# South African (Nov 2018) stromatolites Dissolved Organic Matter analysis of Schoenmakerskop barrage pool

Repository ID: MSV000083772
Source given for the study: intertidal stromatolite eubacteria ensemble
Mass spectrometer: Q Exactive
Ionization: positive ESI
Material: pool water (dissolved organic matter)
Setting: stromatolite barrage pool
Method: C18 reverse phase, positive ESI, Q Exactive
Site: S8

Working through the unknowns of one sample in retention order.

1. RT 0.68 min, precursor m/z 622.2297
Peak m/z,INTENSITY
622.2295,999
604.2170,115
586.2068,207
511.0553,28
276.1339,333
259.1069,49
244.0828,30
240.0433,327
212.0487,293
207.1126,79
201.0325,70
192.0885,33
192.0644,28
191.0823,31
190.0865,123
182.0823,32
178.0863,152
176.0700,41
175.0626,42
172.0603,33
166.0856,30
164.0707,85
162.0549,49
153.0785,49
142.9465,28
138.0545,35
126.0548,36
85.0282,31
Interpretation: Losses from the precursor: 2 H2O to 586.2068. Small ions: 172.0603 C7H10NO4+, 138.0545 C7H8NO2+, 126.0548 C6H8NO2+, 85.0282 C4H5O2+.

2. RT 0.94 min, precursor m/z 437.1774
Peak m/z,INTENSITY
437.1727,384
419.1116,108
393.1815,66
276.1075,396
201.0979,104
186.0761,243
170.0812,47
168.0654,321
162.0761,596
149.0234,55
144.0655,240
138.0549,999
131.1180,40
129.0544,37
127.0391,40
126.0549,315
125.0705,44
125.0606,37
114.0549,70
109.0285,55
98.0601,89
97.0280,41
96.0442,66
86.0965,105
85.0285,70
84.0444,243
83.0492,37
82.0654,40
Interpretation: Small ions: 168.0654 C8H10NO3+, 162.0761 C6H12NO4+, 144.0655 C6H10NO3+, 138.0549 C7H8NO2+, 126.0549 C6H8NO2+, 114.0549 C5H8NO2+, 109.0285 C6H5O2+, 98.0601 C5H8NO+, 96.0442 C5H6NO+, 86.0965 C5H12N+, 85.0285 C4H5O2+, 84.0444 C4H6NO+. Commonly read as 84.0444 (glutamate or glutamine fragment), though other structures fit.

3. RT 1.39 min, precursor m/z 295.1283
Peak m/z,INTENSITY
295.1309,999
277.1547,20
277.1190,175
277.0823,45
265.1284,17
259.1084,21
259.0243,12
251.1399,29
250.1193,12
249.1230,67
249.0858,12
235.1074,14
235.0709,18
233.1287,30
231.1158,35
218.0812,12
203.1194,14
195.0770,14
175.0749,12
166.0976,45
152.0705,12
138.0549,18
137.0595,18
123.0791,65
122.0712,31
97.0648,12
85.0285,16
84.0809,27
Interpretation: Losses from the precursor: CH2O2 to 249.1230. Small ions: 166.0976 C8H12N3O+, 152.0705 C8H10NO2+, 138.0549 C7H8NO2+, 122.0712 C6H8N3+, 97.0648 C6H9O+, 85.0285 C4H5O2+, 84.0809 C5H10N+. Commonly read as 84.0809 (lysine or pipecolate immonium), though other structures fit.

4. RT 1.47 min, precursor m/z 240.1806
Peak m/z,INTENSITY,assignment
223.1086,30,
222.1255,24,
222.1132,28,
222.0758,90,
222.0401,54,
212.0913,102,
208.0237,36,
195.1228,999,C8H19O5+ (loss of C2H7N)
194.1150,34,
194.0807,102,
194.0443,23,
182.1174,20,
180.1015,30,
180.0658,30,
177.1131,59,
176.0699,36,
166.0864,27,
163.0604,30,
152.0707,26,
151.0964,47,C6H15O4+ (loss of C4H11NO)
148.0759,27,
133.0859,280,
117.0546,79,C5H9O3+
107.0702,53,C4H11O3+
99.0441,26,
98.0601,20,
89.0598,527,C4H9O2+
87.0442,21,
Interpretation: Tentatively 3,6,9,12-Tetraoxatetradecan-1-ol, CCOCCOCCOCCOCCO (C10H22O5, [M+NH4]+). Class: Organooxygen compounds. A better scan would help confirm this.
Candidates for C10H22O5 [M+NH4]+, with the chance of each: 3,6,9,12-Tetraoxatetradecan-1-ol, CCOCCOCCOCCOCCO 0.68 | other 0.32

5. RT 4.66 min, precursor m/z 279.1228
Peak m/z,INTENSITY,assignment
279.1225,825,C15H19O5+ precursor
261.1141,212,
243.0998,92,
233.1166,737,C14H17O3+ (loss of CH2O2)
219.0998,152,
215.1062,199,C14H15O2+ (loss of CH2O2 + H2O)
205.1216,108,C13H17O2+ (loss of C2H2O3)
205.0848,114,
204.1018,999,
201.0903,103,C13H13O2+ (loss of C2H6O3)
191.1061,220,C12H15O2+ (loss of C3H4O3)
191.0697,108,C11H11O3+ (loss of C4H8O2)
187.1115,135,C13H15O+ (loss of C2H4O4)
177.0906,127,C11H13O2+
173.0959,155,C12H13O+
159.0804,124,C11H11O+
153.1273,152,
149.0961,82,C10H13O+
147.0804,81,C10H11O+
145.1010,114,C11H13+
135.0804,87,C9H11O+
123.0805,78,C8H11O+
122.0963,115,
112.0392,85,
109.0647,83,C7H9O+
107.0854,84,C8H11+
105.0698,868,C8H9+
99.0441,78,C5H7O2+
Interpretation: C15H19O5+; most likely C15H18O5 as [M+H]+. No structure assigned.

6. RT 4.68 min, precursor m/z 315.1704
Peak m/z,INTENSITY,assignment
315.1704,999,C18H23N2O3+ precursor
297.1593,715,C18H21N2O2+ (loss of H2O)
297.1246,61,
297.0873,25,
283.1075,19,
255.1118,28,
253.1237,19,
219.1124,19,
211.1113,37,C15H15O+
204.1253,29,
203.1182,40,C12H15N2O+
202.0859,104,C12H12NO2+
194.1045,50,
193.0975,53,C10H13N2O2+
192.1016,237,C11H14NO2+
177.0886,20,
175.0748,200,C11H11O2+
174.0909,20,
150.0912,257,C9H12NO+
147.0806,27,
123.0802,17,
121.0647,710,C8H9O+
119.0855,18,
109.0647,19,
99.0438,18,
97.0648,20,
95.0491,25,
91.0541,24,
Interpretation: Composition C18H23N2O3+; not identified further. A better scan would help confirm this.

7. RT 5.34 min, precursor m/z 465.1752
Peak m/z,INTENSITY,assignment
447.2157,368,
447.1557,479,
429.1488,439,
419.1685,396,C22H27O8+ (loss of CH2O2)
401.1583,628,C22H25O7+ (loss of CH2O2 + H2O)
383.1453,472,
253.1224,330,C17H17O2+
202.1798,999,
189.0905,399,C12H13O2+
187.1110,338,C13H15O+
177.0909,322,C11H13O2+
175.0748,320,C11H11O2+
173.0958,375,C12H13O+
165.0907,364,C10H13O2+
163.0755,342,C10H11O2+
161.0961,425,C11H13O+
159.0807,341,C11H11O+
151.0751,521,C9H11O2+
135.0804,545,C9H11O+
123.0802,419,C8H11O+
121.0647,383,C8H9O+
119.0855,368,C9H11+
109.0648,488,C7H9O+
107.0853,345,C8H11+
95.0855,382,C7H11+
95.0492,360,C6H7O+
93.0698,406,C7H9+
83.0492,323,C5H7O+
Interpretation: Tentative composition C23H29O10+.

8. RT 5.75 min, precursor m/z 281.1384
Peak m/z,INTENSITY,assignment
281.1375,301,C15H21O5+ precursor
263.1641,999,
263.1280,343,C15H19O4+ (loss of H2O)
245.1536,251,
245.1172,136,C15H17O3+ (loss of 2 H2O)
235.1679,127,
235.1324,125,C14H19O3+ (loss of CH2O2)
221.1171,333,C13H17O3+ (loss of C2H4O2)
217.1222,170,C14H17O2+ (loss of CH2O2 + H2O)
203.1065,147,C13H15O2+ (loss of C2H6O3)
197.1171,254,C11H17O3+ (loss of C4H4O2)
193.1214,107,C12H17O2+ (loss of C3H4O3)
185.0809,367,C9H13O4+ (loss of C6H8O)
179.1065,115,C11H15O2+
177.0910,116,C11H13O2+
175.1117,146,C12H15O+
167.0703,99,C9H11O3+
165.0908,107,C10H13O2+
161.0961,124,C11H13O+
151.0753,101,C9H11O2+
137.0961,97,C9H13O+
125.0961,108,C8H13O+
123.0804,140,C8H11O+
119.0855,117,C9H11+
111.0804,135,C7H11O+
109.0648,118,C7H9O+
107.0855,149,C8H11+
85.0649,497,C5H9O+
Interpretation: Composition C15H21O5+; not identified further.
